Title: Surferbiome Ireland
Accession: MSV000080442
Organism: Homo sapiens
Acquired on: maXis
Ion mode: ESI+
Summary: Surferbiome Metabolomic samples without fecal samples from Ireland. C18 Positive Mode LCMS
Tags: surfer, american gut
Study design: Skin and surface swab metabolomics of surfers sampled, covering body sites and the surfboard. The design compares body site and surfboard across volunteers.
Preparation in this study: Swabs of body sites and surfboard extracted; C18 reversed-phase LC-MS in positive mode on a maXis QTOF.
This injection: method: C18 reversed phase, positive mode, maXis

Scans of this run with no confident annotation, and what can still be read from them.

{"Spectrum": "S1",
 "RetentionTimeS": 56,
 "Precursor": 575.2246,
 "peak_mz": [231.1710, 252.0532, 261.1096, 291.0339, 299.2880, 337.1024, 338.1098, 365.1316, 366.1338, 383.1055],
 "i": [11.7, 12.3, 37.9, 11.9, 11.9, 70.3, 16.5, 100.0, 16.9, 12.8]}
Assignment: Tentative composition C31H36NaO9+. This scan alone may not settle the call.

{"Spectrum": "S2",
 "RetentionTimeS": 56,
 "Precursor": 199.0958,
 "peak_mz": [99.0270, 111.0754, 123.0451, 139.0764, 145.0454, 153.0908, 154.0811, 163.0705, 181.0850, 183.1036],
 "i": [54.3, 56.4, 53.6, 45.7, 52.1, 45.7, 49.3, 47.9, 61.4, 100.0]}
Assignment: Tentative composition C10H15O4+. This scan alone may not settle the call. Much of the strong signal is not assigned to this ion.

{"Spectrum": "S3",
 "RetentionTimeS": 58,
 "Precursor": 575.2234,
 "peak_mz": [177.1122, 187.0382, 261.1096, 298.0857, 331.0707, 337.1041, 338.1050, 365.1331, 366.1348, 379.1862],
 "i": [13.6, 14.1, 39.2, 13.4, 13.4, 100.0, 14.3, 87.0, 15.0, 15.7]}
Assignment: Tentative composition C31H36NaO9+. This scan alone may not settle the call.

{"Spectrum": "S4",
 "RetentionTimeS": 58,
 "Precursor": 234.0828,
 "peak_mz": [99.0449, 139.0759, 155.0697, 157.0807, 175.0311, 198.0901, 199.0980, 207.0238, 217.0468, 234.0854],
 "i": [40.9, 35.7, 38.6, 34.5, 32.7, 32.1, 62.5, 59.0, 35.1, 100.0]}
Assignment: Formula: undetermined. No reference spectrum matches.

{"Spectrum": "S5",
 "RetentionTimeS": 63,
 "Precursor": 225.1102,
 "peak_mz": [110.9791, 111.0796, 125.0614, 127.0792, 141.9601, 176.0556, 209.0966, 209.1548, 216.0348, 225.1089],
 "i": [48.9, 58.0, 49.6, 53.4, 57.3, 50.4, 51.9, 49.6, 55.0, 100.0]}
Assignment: Tentative composition C10H18NaO4+. This scan alone may not settle the call. Much of the strong signal is not assigned to this ion.

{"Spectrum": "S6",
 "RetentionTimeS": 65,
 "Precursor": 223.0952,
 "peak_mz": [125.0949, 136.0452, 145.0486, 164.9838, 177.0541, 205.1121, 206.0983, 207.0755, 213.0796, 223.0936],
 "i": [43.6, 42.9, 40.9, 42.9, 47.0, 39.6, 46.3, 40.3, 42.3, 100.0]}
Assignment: Tentative composition C10H16NaO4+. This scan alone may not settle the call. Much of the strong signal is not assigned to this ion.

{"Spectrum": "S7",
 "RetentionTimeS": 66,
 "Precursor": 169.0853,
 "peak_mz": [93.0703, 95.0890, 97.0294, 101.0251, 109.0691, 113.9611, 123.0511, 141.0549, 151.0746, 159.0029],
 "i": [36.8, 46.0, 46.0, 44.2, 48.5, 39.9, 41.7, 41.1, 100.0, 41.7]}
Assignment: Tentative composition C9H13O3+. This scan alone may not settle the call.

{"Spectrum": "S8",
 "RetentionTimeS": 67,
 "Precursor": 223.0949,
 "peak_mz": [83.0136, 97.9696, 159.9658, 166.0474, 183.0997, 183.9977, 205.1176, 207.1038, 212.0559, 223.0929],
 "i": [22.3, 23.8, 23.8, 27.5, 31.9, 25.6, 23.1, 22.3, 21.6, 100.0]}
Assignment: Tentative composition C10H16NaO4+. Much of the strong signal is not assigned to this ion.

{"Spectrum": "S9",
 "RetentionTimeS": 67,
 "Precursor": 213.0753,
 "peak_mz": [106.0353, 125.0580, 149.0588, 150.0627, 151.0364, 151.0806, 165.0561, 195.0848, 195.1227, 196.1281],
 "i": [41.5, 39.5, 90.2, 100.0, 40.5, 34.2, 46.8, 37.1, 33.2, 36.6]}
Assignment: Tentative composition C10H13O5+. This scan alone may not settle the call. Much of the strong signal is not assigned to this ion.

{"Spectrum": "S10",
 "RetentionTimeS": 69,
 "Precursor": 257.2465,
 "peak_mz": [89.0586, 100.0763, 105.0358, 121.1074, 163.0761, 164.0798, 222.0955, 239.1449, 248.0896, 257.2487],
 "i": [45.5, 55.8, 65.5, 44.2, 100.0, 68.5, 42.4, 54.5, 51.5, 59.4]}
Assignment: Tentative composition C16H33O2+. This scan alone may not settle the call. Much of the strong signal is not assigned to this ion.

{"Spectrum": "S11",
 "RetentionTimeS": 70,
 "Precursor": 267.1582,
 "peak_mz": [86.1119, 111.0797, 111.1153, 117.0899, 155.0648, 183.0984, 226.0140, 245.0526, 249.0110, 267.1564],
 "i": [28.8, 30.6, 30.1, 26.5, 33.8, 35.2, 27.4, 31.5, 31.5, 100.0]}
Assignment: Formula: undetermined. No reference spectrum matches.

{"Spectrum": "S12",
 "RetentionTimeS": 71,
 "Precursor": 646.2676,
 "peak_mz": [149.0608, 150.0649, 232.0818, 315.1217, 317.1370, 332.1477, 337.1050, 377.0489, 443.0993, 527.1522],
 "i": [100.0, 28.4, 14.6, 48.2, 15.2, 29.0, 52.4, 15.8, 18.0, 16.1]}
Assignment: Tentative composition C36H40NO10+. This ion alone may not settle the call.
Fragment ions: 232.0818 = C9H14NO6+; 315.1217 = C18H19O5+; 317.1370 = C18H21O5+; 332.1477 = C18H22NO5+; 337.1050 = C20H17O5+; 377.0489 = C17H13O10+; 443.0993 = C22H19O10+

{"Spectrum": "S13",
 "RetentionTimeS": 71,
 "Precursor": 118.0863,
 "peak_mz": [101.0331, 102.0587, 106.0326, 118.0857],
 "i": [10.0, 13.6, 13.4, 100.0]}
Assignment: Tentative composition C5H12NO2+.

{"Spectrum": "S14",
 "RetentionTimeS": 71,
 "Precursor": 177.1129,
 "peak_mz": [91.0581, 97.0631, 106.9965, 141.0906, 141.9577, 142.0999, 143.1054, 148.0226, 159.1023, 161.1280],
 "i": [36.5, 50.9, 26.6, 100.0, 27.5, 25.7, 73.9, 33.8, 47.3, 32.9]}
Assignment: Ion C8H17O4+, likely [M+H]+ of C8H16O4; structure open. Much of the strong signal is not assigned to this ion.

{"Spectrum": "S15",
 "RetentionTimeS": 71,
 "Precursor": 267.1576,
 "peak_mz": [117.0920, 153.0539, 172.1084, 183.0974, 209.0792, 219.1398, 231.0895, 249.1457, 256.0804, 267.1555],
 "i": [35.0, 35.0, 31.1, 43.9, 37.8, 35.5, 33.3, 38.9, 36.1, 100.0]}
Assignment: Losses from the precursor: H2O to 249.1457. Low-mass fragments fit 117.0920 C6H13O2+. Formula: undetermined. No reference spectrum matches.
